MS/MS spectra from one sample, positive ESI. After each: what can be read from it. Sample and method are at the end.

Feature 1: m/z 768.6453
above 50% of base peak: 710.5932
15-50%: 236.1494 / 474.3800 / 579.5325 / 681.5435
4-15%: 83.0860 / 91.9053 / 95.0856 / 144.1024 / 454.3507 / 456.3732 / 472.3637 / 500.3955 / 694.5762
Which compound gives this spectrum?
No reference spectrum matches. No confident formula. Fragments with one fitting formula: 144.1024 C7H14NO2+, 95.0856 C7H11+, 83.0860 C6H11+. RT = 9.2 min

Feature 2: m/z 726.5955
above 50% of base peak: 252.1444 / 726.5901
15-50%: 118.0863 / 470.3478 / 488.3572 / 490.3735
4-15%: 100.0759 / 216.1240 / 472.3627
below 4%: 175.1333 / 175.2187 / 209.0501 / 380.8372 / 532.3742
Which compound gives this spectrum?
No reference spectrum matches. No confident formula. Fragments with one fitting formula: 118.0863 C5H12NO2+, 100.0759 C5H10NO+. RT = 8.6 min

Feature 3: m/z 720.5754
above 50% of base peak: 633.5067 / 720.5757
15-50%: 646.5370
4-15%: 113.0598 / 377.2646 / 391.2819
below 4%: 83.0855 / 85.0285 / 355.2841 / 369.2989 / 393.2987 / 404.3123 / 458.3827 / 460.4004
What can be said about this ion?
Tentative composition C41H79NNaO7+. RT = 8.9 min.
Annotated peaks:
- 113.0598 C6H9O2+
- 391.2819 C22H40NaO4+
- 633.5067 C37H70NaO6+ (loss of C4H9NO)
- 646.5370 C38H73NNaO5+ (loss of C3H6O2)
- 720.5757 C41H79NNaO7+ (precursor)

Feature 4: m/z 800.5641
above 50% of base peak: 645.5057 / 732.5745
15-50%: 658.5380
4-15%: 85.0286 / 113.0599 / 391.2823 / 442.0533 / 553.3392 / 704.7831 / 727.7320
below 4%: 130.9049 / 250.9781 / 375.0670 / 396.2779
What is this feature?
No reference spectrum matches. No confident formula. Fragments with one fitting formula: 113.0599 C6H9O2+, 85.0286 C4H5O2+. RT = 8.5 min

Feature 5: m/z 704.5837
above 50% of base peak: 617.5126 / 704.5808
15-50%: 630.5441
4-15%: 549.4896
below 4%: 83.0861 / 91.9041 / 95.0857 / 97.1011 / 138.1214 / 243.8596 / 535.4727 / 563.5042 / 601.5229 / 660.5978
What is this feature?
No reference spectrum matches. Formula candidates: C43H78NO6+, score 0.88. Assuming C43H78NO6+: assigned ions: 630.5441 C40H72NO4+, 617.5126 C39H69O5+, 549.4896 C35H65O4+. RT = 8.9 min

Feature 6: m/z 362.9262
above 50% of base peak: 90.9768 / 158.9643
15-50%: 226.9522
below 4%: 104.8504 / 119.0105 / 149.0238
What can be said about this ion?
Likely salt cluster ion: C5H5O10Na6+. RT = 9.0 min

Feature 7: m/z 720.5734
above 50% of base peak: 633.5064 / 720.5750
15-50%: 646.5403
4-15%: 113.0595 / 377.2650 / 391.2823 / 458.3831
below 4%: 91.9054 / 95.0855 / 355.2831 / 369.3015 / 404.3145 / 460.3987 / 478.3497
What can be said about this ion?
Tentative composition C41H79NNaO7+. RT = 8.8 min.
Annotated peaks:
- 113.0595 C6H9O2+
- 391.2823 C22H40NaO4+
- 458.3831 C26H52NO5+
- 633.5064 C37H70NaO6+ (loss of C4H9NO)
- 720.5750 C41H79NNaO7+ (precursor)

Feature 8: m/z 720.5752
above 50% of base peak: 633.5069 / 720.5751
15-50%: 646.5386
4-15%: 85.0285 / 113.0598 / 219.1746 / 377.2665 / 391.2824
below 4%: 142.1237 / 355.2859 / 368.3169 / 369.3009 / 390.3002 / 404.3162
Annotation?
Tentative composition C41H79NNaO7+. RT = 9.3 min.
Annotated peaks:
- 85.0285 C4H5O2+
- 113.0598 C6H9O2+
- 219.1746 C15H23O+
- 377.2665 C21H38NaO4+
- 391.2824 C22H40NaO4+
- 633.5069 C37H70NaO6+ (loss of C4H9NO)
- 646.5386 C38H73NNaO5+ (loss of C3H6O2)
- 720.5751 C41H79NNaO7+ (precursor)

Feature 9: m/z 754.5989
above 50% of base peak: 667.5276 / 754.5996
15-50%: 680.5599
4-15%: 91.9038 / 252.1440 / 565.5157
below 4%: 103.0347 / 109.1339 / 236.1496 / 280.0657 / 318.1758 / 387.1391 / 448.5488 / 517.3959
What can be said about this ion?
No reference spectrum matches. Formula candidates: C40H85NO9P+, score 0.16. RT = 8.5 min

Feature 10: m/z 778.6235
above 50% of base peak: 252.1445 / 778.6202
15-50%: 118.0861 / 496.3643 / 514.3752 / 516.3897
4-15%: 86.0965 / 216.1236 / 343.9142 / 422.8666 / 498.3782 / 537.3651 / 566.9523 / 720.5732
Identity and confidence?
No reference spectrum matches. No confident formula. Fragments with one fitting formula: 118.0861 C5H12NO2+, 86.0965 C5H12N+. RT = 9.3 min

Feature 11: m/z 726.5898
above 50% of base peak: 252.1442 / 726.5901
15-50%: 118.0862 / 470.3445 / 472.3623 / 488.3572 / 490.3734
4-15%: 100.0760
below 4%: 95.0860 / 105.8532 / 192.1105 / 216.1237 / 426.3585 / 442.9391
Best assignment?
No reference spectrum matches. Formula candidates: C42H80NO8+, score 0.79. Top candidate: [M+H]+ of C42H79NO8. Assuming C42H80NO8+: assigned ions: 490.3734 C26H52NO7+, 488.3572 C26H50NO7+, 472.3623 C26H50NO6+, 426.3585 C25H48NO4+, 252.1442 C10H22NO6+, 216.1237 C10H18NO4+, 118.0862 C5H12NO2+, 100.0760 C5H10NO+. RT = 8.5 min

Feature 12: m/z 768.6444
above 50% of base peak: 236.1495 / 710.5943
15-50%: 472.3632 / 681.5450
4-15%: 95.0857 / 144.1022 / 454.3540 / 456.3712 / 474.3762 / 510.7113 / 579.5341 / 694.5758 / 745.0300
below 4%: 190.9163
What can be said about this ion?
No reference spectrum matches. No confident formula. Fragments with one fitting formula: 144.1022 C7H14NO2+, 95.0857 C7H11+. RT = 9.0 min

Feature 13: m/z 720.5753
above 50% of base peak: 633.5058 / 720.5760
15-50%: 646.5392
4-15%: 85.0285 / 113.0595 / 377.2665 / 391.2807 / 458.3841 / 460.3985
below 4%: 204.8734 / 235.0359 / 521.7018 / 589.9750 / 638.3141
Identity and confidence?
Tentative composition C41H79NNaO7+. RT = 8.7 min.
Annotated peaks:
- 85.0285 C4H5O2+
- 113.0595 C6H9O2+
- 377.2665 C21H38NaO4+
- 458.3841 C26H52NO5+
- 460.3985 C26H54NO5+
- 633.5058 C37H70NaO6+ (loss of C4H9NO)
- 720.5760 C41H79NNaO7+ (precursor)

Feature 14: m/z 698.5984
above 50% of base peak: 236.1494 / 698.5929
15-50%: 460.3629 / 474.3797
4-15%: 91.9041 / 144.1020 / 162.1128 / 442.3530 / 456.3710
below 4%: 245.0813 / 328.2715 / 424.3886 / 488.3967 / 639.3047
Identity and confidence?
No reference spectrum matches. No confident formula. Fragments with one fitting formula: 162.1128 C7H16NO3+, 144.1020 C7H14NO2+. RT = 8.5 min

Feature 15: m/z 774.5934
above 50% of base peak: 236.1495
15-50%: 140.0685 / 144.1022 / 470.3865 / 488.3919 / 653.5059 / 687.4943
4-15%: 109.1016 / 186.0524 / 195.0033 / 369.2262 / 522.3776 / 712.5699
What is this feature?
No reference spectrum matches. No confident formula. Fragments with one fitting formula: 144.1022 C7H14NO2+, 109.1016 C8H13+. RT = 9.3 min

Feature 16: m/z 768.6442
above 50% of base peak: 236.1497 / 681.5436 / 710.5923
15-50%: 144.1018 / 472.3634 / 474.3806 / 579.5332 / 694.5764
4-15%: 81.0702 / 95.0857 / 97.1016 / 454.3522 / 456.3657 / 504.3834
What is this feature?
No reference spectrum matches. No confident formula. Fragments with one fitting formula: 144.1018 C7H14NO2+, 97.1016 C7H13+, 95.0857 C7H11+, 81.0702 C6H9+. RT = 9.3 min

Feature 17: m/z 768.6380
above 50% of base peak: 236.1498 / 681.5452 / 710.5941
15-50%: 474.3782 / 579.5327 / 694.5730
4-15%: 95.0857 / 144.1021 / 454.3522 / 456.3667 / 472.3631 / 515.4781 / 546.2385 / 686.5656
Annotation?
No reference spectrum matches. No confident formula. Fragments with one fitting formula: 144.1021 C7H14NO2+, 95.0857 C7H11+. RT = 9.3 min

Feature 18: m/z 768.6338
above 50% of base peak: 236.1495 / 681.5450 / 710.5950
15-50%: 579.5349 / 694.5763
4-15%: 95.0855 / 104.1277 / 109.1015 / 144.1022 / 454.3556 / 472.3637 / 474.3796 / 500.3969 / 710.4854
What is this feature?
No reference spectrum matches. No confident formula. Fragments with one fitting formula: 144.1022 C7H14NO2+, 109.1015 C8H13+, 95.0855 C7H11+. RT = 9.4 min

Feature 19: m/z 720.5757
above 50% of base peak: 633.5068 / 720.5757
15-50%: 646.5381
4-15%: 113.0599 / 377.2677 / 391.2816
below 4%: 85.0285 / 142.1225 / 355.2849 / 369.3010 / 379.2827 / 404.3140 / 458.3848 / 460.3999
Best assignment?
Tentative composition C41H79NNaO7+. RT = 9.0 min.
Annotated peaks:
- 113.0599 C6H9O2+
- 391.2816 C22H40NaO4+
- 633.5068 C37H70NaO6+ (loss of C4H9NO)
- 646.5381 C38H73NNaO5+ (loss of C3H6O2)
- 720.5757 C41H79NNaO7+ (precursor)

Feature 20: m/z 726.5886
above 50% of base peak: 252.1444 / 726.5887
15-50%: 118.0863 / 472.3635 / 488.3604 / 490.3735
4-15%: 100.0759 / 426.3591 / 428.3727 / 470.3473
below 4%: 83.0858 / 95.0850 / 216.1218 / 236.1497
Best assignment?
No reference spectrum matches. Formula candidates: C42H80NO8+, score 0.85. Top candidate: [M+H]+ of C42H79NO8. Assuming C42H80NO8+: assigned ions: 490.3735 C26H52NO7+, 488.3604 C26H50NO7+, 472.3635 C26H50NO6+, 470.3473 C26H48NO6+, 428.3727 C25H50NO4+, 426.3591 C25H48NO4+, 252.1444 C10H22NO6+, 118.0863 C5H12NO2+, 100.0759 C5H10NO+, 95.0850 C7H11+. RT = 8.7 min

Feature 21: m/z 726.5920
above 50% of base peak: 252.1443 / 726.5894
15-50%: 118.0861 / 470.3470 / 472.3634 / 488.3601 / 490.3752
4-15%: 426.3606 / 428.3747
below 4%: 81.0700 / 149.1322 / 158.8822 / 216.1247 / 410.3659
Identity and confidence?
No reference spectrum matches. Formula candidates: C42H80NO8+, score 0.18. Fragments with one fitting formula: 118.0861 C5H12NO2+. RT = 8.7 min

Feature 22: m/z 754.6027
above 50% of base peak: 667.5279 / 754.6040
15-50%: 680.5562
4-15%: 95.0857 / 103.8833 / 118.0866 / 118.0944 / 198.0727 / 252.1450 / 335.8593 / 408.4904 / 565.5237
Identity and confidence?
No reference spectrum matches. No confident formula. Fragments with one fitting formula: 118.0866 C5H12NO2+, 95.0857 C7H11+. RT = 8.9 min

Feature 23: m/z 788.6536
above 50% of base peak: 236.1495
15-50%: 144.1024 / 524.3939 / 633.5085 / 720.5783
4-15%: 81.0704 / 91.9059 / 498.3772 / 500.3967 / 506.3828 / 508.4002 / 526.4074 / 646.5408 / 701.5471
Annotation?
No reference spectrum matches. No confident formula. Fragments with one fitting formula: 144.1024 C7H14NO2+, 81.0704 C6H9+. RT = 9.3 min

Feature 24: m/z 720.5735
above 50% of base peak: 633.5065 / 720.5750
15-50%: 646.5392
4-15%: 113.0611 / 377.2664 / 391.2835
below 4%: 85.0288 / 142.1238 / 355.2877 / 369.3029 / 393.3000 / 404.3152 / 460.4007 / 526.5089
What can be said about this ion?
Tentative composition C41H79NNaO7+. RT = 9.1 min.
Annotated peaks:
- 377.2664 C21H38NaO4+
- 633.5065 C37H70NaO6+ (loss of C4H9NO)
- 720.5750 C41H79NNaO7+ (precursor)

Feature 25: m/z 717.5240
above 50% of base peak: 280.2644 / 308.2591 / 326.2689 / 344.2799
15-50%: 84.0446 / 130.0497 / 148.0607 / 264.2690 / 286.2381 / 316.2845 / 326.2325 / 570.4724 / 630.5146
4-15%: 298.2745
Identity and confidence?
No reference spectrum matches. Formula candidates: C42H73N2O5S+, score 0.08. Fragments with one fitting formula: 148.0607 C5H10NO4+, 130.0497 C5H8NO3+, 84.0446 C4H6NO+. RT = 8.9 min

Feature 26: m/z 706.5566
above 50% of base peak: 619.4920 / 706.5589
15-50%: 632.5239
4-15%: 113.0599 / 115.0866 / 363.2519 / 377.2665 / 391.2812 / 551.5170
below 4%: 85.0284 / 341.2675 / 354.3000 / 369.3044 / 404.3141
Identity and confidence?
Tentative composition C40H77NNaO7+. RT = 8.4 min.
Annotated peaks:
- 113.0599 C6H9O2+
- 363.2519 C20H36NaO4+
- 377.2665 C21H38NaO4+
- 391.2812 C22H40NaO4+
- 551.5170 C37H68NaO+ (loss of C3H9NO6)
- 706.5589 C40H77NNaO7+ (precursor)

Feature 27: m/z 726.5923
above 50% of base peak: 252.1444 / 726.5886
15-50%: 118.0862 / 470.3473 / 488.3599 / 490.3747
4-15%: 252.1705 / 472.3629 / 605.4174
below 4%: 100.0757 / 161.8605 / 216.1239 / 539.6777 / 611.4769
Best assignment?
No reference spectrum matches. No confident formula. Fragments with one fitting formula: 118.0862 C5H12NO2+, 100.0757 C5H10NO+. RT = 8.6 min

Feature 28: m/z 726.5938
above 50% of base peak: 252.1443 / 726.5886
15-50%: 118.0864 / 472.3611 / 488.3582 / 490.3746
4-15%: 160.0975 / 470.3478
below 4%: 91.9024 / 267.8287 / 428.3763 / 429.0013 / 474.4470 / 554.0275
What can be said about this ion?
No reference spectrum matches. No confident formula. Fragments with one fitting formula: 160.0975 C7H14NO3+, 118.0864 C5H12NO2+. RT = 8.5 min

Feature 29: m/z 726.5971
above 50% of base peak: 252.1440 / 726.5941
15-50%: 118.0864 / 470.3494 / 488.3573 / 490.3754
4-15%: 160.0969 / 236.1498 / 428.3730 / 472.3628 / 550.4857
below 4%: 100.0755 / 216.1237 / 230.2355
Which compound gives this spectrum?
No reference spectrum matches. No confident formula. Fragments with one fitting formula: 160.0969 C7H14NO3+, 118.0864 C5H12NO2+. RT = 8.8 min

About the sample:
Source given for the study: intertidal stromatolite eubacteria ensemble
Acquired on: Q Exactive
Preparation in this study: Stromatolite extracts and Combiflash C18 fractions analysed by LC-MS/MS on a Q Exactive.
Sample: setting: intertidal pool
Dataset: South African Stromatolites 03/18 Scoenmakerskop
